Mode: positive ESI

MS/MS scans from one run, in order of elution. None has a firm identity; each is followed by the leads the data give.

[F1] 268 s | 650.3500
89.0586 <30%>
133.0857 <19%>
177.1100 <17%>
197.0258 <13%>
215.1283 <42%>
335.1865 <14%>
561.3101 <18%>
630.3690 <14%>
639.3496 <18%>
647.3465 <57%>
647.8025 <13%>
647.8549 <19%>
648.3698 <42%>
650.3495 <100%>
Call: By mass alone: 133.0857 C6H13O3+. Commonly read as 133.0857 (polyethylene glycol unit), though other structures fit. No confident formula. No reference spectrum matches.

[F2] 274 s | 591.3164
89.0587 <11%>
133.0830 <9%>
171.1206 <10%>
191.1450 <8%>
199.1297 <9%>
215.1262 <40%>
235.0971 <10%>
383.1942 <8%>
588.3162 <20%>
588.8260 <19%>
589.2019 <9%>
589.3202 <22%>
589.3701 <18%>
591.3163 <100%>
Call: Tentative composition C30H48NaO10+. Another ion of the same compound would help confirm this.

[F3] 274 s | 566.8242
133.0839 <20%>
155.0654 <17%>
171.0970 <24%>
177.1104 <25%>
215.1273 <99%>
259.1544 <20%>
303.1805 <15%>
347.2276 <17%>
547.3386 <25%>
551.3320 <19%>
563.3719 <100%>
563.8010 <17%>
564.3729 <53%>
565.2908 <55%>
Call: No confident formula. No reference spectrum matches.

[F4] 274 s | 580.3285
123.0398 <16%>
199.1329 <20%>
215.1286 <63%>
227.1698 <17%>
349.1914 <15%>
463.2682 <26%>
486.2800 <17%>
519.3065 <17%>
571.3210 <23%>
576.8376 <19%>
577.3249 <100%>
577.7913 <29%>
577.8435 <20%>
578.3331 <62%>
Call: No confident formula. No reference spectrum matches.

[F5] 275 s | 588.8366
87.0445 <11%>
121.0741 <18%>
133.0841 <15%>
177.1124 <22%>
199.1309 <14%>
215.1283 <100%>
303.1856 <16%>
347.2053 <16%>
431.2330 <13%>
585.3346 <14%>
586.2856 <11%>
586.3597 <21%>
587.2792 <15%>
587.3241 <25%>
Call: By mass alone: 87.0445 C4H7O2+. No confident formula. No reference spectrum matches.

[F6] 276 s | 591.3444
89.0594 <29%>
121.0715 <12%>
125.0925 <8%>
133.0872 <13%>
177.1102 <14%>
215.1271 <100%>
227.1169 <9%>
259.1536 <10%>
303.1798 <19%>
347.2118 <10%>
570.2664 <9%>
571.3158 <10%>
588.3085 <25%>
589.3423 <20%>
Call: By mass alone: 89.0594 C4H9O2+. Commonly read as 89.0594 (polyethylene glycol unit), though other structures fit. No confident formula. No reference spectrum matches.

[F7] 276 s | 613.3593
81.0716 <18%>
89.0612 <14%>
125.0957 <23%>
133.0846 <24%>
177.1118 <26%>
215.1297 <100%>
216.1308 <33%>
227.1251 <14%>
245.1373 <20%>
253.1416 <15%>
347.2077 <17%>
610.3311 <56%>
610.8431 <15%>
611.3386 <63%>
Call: By mass alone: 125.0957 C8H13O+. No confident formula. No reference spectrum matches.

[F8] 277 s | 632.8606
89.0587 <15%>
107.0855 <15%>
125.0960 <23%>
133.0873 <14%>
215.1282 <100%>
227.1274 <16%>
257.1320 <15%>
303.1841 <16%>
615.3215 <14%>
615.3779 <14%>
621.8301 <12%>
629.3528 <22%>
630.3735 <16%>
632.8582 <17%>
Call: By mass alone: 125.0960 C8H13O+, 107.0855 C8H11+. No confident formula. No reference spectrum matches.

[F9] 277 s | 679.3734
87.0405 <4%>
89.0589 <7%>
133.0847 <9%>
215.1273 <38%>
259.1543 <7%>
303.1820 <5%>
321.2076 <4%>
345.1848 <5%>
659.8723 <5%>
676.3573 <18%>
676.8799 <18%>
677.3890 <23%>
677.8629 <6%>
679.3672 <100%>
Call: By mass alone: 89.0589 C4H9O2+. Commonly read as 89.0589 (polyethylene glycol unit), though other structures fit. No confident formula. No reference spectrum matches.

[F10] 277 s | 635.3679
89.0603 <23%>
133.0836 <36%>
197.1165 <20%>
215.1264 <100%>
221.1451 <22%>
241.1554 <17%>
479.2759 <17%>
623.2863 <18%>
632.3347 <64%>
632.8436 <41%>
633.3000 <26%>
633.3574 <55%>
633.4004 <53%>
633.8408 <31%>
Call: By mass alone: 89.0603 C4H9O2+. Commonly read as 89.0603 (polyethylene glycol unit), though other structures fit. No confident formula. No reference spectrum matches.

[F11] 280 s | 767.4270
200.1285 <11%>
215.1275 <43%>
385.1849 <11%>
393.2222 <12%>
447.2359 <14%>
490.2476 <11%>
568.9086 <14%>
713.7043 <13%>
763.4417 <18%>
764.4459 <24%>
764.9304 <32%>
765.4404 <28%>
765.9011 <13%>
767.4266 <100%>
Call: No confident formula. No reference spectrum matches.

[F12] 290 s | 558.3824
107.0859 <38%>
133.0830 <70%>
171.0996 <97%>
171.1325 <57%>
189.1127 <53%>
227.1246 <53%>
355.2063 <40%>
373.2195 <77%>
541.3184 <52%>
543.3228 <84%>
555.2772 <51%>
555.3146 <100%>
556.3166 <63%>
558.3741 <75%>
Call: The ion is C26H56NO11+. This scan alone may not settle the call. Much of the strong signal is not assigned to this ion.

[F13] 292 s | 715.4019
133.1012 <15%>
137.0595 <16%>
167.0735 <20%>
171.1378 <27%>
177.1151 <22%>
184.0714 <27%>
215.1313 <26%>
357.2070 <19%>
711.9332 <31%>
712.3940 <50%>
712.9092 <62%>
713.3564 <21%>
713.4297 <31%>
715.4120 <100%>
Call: By mass alone: 171.1378 C10H19O2+, 133.1012 C10H13+. No confident formula. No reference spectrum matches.

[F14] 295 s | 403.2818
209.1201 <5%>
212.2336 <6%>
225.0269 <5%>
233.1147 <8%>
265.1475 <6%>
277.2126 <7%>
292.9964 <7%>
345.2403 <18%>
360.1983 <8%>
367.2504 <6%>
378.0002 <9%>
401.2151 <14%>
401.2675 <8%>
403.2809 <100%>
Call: No confident formula. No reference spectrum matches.

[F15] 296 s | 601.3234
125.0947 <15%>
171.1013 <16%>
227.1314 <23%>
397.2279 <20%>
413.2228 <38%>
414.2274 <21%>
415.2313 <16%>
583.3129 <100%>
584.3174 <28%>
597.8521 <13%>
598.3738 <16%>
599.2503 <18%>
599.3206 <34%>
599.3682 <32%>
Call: The ion is C30H49O12+. This scan alone may not settle the call.

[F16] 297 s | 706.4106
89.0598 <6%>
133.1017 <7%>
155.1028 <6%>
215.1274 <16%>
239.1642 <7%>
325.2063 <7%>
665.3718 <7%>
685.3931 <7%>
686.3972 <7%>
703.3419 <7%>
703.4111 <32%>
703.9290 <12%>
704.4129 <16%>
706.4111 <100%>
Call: By mass alone: 133.1017 C10H13+, 89.0598 C4H9O2+. Commonly read as 89.0598 (polyethylene glycol unit), though other structures fit. No confident formula. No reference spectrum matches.

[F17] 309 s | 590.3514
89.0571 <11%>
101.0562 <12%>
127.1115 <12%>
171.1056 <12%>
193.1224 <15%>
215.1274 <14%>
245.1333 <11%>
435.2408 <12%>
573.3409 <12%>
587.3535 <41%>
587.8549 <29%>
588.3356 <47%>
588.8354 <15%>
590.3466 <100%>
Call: By mass alone: 127.1115 C8H15O+. No confident formula. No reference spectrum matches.

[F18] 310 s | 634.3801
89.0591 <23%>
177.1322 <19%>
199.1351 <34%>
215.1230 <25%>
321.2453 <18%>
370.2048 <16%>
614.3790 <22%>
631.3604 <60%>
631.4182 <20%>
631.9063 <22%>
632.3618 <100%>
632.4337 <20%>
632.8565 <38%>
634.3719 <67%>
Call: By mass alone: 89.0591 C4H9O2+. Commonly read as 89.0591 (polyethylene glycol unit), though other structures fit. No confident formula. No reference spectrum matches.

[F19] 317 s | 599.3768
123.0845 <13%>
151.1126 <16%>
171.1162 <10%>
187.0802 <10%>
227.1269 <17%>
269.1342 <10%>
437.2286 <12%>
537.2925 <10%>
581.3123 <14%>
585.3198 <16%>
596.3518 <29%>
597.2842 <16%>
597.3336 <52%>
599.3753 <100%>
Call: By mass alone: 171.1162 C13H15+. No confident formula. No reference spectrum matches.

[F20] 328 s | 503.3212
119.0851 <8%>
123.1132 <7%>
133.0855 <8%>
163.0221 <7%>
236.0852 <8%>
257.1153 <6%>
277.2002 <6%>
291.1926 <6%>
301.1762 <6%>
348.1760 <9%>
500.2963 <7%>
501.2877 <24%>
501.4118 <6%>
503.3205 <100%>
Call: By mass alone: 133.0855 C6H13O3+, 119.0851 C9H11+. Commonly read as 133.0855 (polyethylene glycol unit), though other structures fit. No confident formula. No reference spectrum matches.

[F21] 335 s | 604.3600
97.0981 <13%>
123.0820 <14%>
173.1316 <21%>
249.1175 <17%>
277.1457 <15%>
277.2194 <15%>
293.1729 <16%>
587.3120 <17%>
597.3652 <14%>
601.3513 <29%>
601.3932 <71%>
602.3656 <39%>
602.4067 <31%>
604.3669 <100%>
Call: By mass alone: 173.1316 C13H17+. No confident formula. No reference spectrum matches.

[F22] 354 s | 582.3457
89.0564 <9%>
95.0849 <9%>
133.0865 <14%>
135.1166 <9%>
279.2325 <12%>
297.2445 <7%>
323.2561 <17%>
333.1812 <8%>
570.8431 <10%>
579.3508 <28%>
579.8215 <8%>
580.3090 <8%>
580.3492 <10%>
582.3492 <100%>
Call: By mass alone: 135.1166 C10H15+, 95.0849 C7H11+. No confident formula. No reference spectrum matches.

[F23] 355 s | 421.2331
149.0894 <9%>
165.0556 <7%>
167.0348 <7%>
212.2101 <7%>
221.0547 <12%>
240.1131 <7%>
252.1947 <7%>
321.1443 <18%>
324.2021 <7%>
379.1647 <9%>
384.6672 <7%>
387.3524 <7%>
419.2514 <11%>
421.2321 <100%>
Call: Tentative composition C22H33N2O6+.

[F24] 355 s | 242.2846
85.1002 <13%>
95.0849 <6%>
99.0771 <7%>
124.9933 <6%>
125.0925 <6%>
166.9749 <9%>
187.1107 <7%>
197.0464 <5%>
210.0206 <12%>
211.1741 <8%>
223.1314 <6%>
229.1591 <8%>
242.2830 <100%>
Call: The ion is C16H36N+.

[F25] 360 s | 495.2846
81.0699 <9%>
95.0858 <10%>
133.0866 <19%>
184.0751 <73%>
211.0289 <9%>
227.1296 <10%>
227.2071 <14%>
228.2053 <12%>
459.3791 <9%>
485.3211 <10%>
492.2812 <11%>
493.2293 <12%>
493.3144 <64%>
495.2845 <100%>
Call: By mass alone: 95.0858 C7H11+, 81.0699 C6H9+. No confident formula. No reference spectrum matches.

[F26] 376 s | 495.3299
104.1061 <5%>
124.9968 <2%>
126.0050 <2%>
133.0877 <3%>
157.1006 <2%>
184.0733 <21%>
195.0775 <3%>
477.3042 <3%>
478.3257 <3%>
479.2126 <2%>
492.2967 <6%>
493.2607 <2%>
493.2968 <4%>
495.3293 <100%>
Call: By mass alone: 157.1006 C12H13+, 104.1061 C5H14NO+. Commonly read as 104.1061 (choline), though other structures fit. No confident formula. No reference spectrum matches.

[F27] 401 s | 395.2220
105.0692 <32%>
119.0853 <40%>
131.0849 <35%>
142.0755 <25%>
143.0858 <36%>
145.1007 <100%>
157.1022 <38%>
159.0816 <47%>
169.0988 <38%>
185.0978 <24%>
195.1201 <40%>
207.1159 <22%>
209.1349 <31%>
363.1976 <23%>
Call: The ion is C25H31O4+. This scan alone may not settle the call.

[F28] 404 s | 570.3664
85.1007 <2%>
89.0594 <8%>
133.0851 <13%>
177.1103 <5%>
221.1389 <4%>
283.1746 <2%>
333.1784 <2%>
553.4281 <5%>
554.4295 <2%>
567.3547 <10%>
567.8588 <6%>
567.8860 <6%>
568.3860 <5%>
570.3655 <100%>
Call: By mass alone: 89.0594 C4H9O2+, 85.1007 C6H13+. Commonly read as 89.0594 (polyethylene glycol unit), though other structures fit. No confident formula. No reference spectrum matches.

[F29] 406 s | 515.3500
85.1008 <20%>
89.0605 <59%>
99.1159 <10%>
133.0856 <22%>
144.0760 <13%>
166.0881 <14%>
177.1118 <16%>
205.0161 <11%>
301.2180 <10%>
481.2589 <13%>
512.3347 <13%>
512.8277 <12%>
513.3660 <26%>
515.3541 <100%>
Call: By mass alone: 144.0760 C5H10N3O2+, 133.0856 C6H13O3+, 99.1159 C7H15+, 85.1008 C6H13+. Commonly read as 133.0856 (polyethylene glycol unit), though other structures fit. No confident formula. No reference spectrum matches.
